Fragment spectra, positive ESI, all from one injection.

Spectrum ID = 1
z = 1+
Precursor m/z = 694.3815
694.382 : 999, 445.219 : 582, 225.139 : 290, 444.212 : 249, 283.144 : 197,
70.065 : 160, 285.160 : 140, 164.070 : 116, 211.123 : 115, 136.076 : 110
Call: By mass alone: 70.065 C4H8N+. Commonly read as 70.065 (proline immonium), though other structures fit. Retention 281 s.

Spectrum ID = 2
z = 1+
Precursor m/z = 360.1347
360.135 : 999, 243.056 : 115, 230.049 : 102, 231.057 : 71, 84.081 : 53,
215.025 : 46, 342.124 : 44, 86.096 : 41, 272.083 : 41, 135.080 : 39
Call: Best ion formula, uncertain: C18H19FN3O4+. Retention 285 s.
Candidates for C18H18FN3O4 [M+H]+, with the chance of each: O=CN1CCN(c2cc3c(cc2F)c(=O)c(C(=O)O)cn3C2CC2)CC1: 10% | O=C1CCN(c2cc3c(cc2F)c(=O)c(C(=O)O)cn3C2CC2)CCN1: 7% | CN1CCN(c2cc3c(cc2F)c(=O)c(C(=O)O)cn3C2CC2)CC1=O: 5% | not listed: 78%
Assigned peaks: 360.135 precursor | 342.124 C18H17FN3O3+ (loss of H2O) | 231.057 C12H8FN2O2+ (loss of C6H11NO2) | 135.080 C9H11O+ | 86.096 C5H12N+ | 84.081 C5H10N+

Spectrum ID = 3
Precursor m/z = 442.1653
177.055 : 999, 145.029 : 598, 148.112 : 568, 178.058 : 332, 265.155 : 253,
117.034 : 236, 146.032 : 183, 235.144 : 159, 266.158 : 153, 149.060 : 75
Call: By mass alone: 148.112 C10H14N+. Candidate ion formulas, none certain: C19H28N3O7S+, score 0.40. Retention 283 s.

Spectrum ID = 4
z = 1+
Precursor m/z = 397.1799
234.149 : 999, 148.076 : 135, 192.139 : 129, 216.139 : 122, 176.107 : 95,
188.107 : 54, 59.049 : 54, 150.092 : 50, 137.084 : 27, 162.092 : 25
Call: Best ion formula, uncertain: C19H29N2O5S+. Retention 283 s.
Assigned peaks: 234.149 C14H20NO2+ (loss of C5H9NO3S) | 216.139 C14H18NO+ (loss of C5H11NO4S) | 192.139 C12H18NO+ | 188.107 C12H14NO+ | 176.107 C11H14NO+ | 150.092 C9H12NO+ | 148.076 C9H10NO+ | 59.049 C3H7O+

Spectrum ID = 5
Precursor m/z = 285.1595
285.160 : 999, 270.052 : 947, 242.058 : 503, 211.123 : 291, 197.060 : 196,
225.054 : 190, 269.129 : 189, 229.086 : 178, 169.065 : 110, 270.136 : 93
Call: Reads as calcium adduct ion (CaC11H28NO3Na+). Retention 285 s.

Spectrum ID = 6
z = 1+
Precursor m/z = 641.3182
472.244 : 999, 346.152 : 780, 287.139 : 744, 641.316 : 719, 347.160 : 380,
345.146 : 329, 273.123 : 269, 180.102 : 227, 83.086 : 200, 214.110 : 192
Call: By mass alone: 83.086 C6H11+. Retention 281 s.

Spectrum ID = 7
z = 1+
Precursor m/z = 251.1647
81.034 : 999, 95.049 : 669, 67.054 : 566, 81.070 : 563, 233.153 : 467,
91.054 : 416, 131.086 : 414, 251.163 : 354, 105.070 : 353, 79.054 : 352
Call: Neutral losses: H2O to 233.153. By mass alone: 131.086 C10H11+, 105.070 C8H9+, 95.049 C6H7O+, 91.054 C7H7+, 81.070 C6H9+, 81.034 C5H5O+, 79.054 C6H7+, 67.054 C5H7+. Commonly read as 91.054 (benzyl or tropylium), though other structures fit. Retention 282 s.

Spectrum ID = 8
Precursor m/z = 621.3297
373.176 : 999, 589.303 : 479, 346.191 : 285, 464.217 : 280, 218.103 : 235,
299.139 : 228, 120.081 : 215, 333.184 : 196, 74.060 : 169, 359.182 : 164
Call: Ion C34H45N4O7+, likely [M+H]+ of C34H44N4O7; structure open. Likely class: Tetrapyrroles and derivatives. Retention 284 s.
Candidates for C34H44N4O7 [M+H]+, with the chance of each: CCC1=C(C)C(Cc2[nH]c(C=C3N=C(C=C4NC(=O)C(C)C4C(C)OC)C(C)=C3CCC(=O)O)c(CCC(=O)O)c2C)NC1=O (in silico): 8% | CCC1=C(C)C(=O)NC1Cc1[nH]c(C=C2N=C(C=C3NC(=O)C(C)C3C(C)OC)C(C)=C2CCC(=O)O)c(CCC(=O)O)c1C (in silico): 5% | not listed: 87%
Assigned peaks: 589.303 C33H41N4O6+ (loss of CH4O) | 464.217 C26H30N3O5+ (loss of C8H15NO2) | 373.176 C20H25N2O5+ | 359.182 C16H27N2O7+ | 346.191 C22H24N3O+ | 299.139 C17H19N2O3+ | 218.103 C9H16NO5+ | 120.081 C8H10N+ | 74.060 C3H8NO+

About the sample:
Species: Mus musculus
Mass spectrometer: Q Exactive
Method: Q Exactive
Material: feces
Strain: C57BL/6J
Data set: Hyperglycemic Gut Antibiotic Resilience
Repository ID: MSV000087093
